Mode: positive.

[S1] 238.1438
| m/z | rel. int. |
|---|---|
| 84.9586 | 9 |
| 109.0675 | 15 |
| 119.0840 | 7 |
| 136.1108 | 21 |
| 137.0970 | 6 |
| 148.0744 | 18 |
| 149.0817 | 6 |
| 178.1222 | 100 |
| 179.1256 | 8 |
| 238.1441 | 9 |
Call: Ion C13H20NO3+, likely [M+H]+ of C13H19NO3; structure open. Retention time: 5.6 min.
Peaks: 238.1441: C13H20NO3+ (precursor); 178.1222: C11H16NO+ (C2H4O2 lost); 148.0744: C9H10NO+ (C4H10O2 lost); 137.0970: C9H13O+; 136.1108: C9H14N+

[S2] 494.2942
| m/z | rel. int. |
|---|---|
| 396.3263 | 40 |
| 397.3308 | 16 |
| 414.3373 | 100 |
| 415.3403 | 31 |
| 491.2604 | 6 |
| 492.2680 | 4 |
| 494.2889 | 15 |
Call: Ion C27H44NO5S+, likely [M+H]+ of C27H43NO5S; structure open. Retention time: 4.8 min.
Peaks: 494.2889: C27H44NO5S+ (precursor); 414.3373: C27H44NO2+ (SO3 lost); 396.3263: C27H42NO+ (H2O4S lost)

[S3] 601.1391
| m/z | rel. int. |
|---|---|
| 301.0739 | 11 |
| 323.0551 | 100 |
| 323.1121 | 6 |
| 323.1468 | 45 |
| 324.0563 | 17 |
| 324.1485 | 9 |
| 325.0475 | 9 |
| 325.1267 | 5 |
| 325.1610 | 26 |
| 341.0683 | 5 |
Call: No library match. Candidate ion formulas, none certain: C19H30N4O16P+ (96% of fragment height). Retention time: 3.3 min.

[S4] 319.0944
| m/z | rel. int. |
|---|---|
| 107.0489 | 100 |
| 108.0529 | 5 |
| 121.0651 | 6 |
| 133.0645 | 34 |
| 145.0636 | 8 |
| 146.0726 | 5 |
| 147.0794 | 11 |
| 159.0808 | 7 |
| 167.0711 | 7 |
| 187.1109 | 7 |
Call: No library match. Candidate ion formulas, none certain: C15H15N2O6+ (94% of fragment height). Retention time: 4.2 min.

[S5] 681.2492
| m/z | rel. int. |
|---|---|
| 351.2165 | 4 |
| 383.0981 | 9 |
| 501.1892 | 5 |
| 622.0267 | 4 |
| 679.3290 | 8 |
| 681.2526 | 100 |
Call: Ion C34H42NaO13+, likely [M+Na]+ of C34H42O13; structure open. This ion alone may not settle the call. Retention time: 4.7 min.
Peaks: 681.2526: C34H42NaO13+ (precursor); 501.1892: C28H30NaO7+; 383.0981: C17H19O10+

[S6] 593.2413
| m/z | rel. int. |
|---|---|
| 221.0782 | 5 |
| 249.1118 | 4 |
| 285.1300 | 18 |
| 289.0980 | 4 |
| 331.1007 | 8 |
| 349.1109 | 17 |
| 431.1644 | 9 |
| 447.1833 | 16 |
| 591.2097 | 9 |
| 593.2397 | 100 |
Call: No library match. Candidate ion formulas, none certain: C24H42NaO15+ (90% of fragment height). Mass differences fit C6H10O4 to 447.1833. Retention time: 3.6 min.

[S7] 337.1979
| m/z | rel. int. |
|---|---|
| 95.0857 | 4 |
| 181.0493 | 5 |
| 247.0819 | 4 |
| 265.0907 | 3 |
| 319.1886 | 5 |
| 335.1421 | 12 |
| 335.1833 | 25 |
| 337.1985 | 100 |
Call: Ion formula probably C17H30NaO5+. This scan alone may not settle the call. Retention time: 4.6 min.

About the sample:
Organism: Homo sapiens
Acquired on: maXis
Study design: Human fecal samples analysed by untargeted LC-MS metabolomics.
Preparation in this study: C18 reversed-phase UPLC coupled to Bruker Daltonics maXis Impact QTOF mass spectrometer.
Material: feces
Method: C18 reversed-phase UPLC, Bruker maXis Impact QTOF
Data set: ONR - Human- QTOF
Tags: human, fecal
MassIVE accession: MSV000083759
